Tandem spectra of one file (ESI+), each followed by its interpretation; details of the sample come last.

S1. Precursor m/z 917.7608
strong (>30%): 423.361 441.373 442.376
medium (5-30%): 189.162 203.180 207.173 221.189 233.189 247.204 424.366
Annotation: Composition C60H101O6+; not identified further. Retention 7.4 min.

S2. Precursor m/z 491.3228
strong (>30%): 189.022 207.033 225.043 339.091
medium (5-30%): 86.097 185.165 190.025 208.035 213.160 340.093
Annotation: Composition C26H43N4O5+; not identified further. A better scan would help confirm this. Retention 4.0 min.

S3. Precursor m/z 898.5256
strong (>30%): 540.340 541.342 898.525 [precursor]
medium (5-30%): 296.161 341.181 409.245 [C21H29N8O+] 542.345 627.372 767.430 768.429 [C39H58N7O9+]
Annotation: Tentative composition C41H72N9O13+. Estimated probability 0.57. Retention 3.7 min.

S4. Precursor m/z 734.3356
strong (>30%): 159.091 [C10H11N2+] 189.086 [C7H13N2O4+] 274.118 [C14H16N3O3+] 302.115 [C16H12N7+] 332.108 490.196 518.190
medium (5-30%): 173.089 217.081 [C8H13N2O5+] 617.255
Annotation: Likely formula C33H47N7O12 ([M+H]+, ion C33H48N7O12+). Likely class: Polypeptides. Estimated probability 0.85. Retention 3.6 min.

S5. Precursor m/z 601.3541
strong (>30%): 181.050 199.183
medium (5-30%): 86.096 [C5H12N+] 136.073 167.070 [C9H11O3+] 173.091 [C7H13N2O3+] 201.124 227.175 [C12H23N2O2+] 244.090 294.143 [C12H18N6O3+•]
Annotation: Likely formula C27H48N6O9 ([M+H]+, ion C27H49N6O9+). A better scan would help confirm this. Estimated probability 0.90. Retention 3.4 min.

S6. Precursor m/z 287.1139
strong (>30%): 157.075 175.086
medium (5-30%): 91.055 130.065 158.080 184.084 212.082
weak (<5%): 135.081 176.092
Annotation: Tentative formulas, best first: C14H15N4O3+ (score 0.66, explains 71%). Top candidate: [M+H]+ of C14H14N4O3. Assuming C14H15N4O3+: main product ions: 175.086 C10H11N2O+, 157.075 C10H9N2+, 135.081 C9H11O+, 130.065 C9H8N+, 91.055 C7H7+. Retention 3.6 min.

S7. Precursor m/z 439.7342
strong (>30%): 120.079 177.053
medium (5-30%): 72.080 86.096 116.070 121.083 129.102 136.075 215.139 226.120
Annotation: Small ions: 129.102 C6H13N2O+, 116.070 C5H10NO2+, 86.096 C5H12N+, 72.080 C4H10N+. Retention 3.0 min.

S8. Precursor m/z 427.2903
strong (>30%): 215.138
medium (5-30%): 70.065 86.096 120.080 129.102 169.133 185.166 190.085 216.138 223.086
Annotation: Small ions: 169.133 C9H17N2O+, 129.102 C6H13N2O+, 120.080 C8H10N+, 86.096 C5H12N+, 70.065 C4H8N+. Tentative formulas, best first: C21H39N4O5+ (score 0.15, explains 82%). Retention 3.3 min.

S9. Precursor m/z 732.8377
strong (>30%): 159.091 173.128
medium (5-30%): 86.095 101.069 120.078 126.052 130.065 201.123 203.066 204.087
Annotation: Small ions: 173.128 C8H17N2O2+, 159.091 C10H11N2+, 130.065 C9H8N+. Retention 3.8 min.

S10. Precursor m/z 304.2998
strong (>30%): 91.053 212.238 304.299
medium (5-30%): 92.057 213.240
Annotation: Composition C21H38N+; not identified further. A better scan would help confirm this. Retention 6.4 min.

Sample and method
Source: Acinonyx jubatus
Instrument: maXis
Sample: time: DAY 46; material: feces; health: healthy; method: C18 positive ESI maXis
Study: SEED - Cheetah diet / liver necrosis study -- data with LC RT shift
